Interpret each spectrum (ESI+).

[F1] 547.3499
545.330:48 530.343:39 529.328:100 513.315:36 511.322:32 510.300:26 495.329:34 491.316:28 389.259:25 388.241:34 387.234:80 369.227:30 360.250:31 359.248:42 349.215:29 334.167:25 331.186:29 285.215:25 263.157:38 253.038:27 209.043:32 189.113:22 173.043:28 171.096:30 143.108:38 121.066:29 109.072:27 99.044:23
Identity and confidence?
Best ion formula, uncertain: C28H51O10+. A better scan would help confirm this. Some main peaks are unassigned, so the spectrum may be mixed. RT = 304 s

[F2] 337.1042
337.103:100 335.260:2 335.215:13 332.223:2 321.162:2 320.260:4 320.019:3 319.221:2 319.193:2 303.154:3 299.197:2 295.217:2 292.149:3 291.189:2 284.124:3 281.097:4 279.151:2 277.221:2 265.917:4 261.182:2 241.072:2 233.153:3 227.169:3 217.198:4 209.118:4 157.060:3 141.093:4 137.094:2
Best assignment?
Best ion formula, uncertain: C18H18NaO5+. Another ion of the same compound would help confirm this. RT = 298 s

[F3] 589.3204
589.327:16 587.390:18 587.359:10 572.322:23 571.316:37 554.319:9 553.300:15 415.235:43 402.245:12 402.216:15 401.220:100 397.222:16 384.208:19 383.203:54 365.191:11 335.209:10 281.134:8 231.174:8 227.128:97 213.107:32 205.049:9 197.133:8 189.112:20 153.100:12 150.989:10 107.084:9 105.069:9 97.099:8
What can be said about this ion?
Ion formula C29H49O12+; adduct and structure open. A better scan would help confirm this. (p = 0.96). RT = 304 s.
Annotated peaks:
  105.069 C8H9+
  189.112 C9H17O4+
  197.133 C15H17+
  205.049 C11H9O4+
  227.128 C12H19O4+
  231.174 C16H23O+
  281.134 C22H17+
  383.203 C20H31O7+
  397.222 C21H33O7+ (C8H16O5 lost)
  415.235 C21H35O8+ (C8H14O4 lost)
  553.300 C29H45O10+ (2 H2O lost)
  589.327 C29H49O12+ (precursor)

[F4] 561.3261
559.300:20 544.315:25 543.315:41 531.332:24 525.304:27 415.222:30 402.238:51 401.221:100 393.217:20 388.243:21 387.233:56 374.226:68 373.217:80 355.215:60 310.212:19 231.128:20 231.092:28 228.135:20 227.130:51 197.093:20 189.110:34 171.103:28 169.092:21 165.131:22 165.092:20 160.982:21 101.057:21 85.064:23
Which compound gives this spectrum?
Ion formula C28H49O11+; adduct and structure open. A better scan would help confirm this. Some main peaks are unassigned, so the spectrum may be mixed. RT = 298 s

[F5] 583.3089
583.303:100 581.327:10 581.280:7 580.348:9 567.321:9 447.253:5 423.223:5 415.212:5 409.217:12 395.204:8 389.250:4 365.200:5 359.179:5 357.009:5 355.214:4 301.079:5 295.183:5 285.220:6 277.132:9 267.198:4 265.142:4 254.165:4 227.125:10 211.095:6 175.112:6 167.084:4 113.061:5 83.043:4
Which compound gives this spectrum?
Ion formula C28H48NaO11+; adduct and structure open. Another ion of the same compound would help confirm this. RT = 298 s

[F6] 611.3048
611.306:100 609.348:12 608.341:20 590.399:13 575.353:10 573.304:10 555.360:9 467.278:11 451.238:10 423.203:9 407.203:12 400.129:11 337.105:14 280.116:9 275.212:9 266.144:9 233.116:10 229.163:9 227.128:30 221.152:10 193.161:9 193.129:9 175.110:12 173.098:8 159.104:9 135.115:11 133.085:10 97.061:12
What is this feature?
Best ion formula, uncertain: C29H48NaO12+. Another ion of the same compound would help confirm this. RT = 305 s

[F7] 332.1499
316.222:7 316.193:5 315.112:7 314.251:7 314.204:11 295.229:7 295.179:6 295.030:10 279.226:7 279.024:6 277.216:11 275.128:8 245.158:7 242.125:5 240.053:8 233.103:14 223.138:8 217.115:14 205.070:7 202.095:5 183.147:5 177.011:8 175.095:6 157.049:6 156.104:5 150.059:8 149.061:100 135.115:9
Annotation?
Best ion formula, uncertain: C18H22NO5+. (p = 0.59). RT = 302 s.
Annotated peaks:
  149.061 C9H9O2+ (C9H13NO3 lost)
  157.049 C7H9O4+ (C11H13NO lost)
  175.095 C8H15O4+ (C10H7NO lost)
  275.128 C16H19O4+ (C2H3NO lost)

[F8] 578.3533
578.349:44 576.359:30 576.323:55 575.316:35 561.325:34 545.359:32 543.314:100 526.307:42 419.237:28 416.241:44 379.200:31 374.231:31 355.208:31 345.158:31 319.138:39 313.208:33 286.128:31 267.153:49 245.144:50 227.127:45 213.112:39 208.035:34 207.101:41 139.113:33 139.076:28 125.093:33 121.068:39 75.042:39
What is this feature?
Best ion formula, uncertain: C28H52NO11+. Another ion of the same compound would help confirm this. RT = 300 s

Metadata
MS platform: maXis
This injection: run type: blank
Data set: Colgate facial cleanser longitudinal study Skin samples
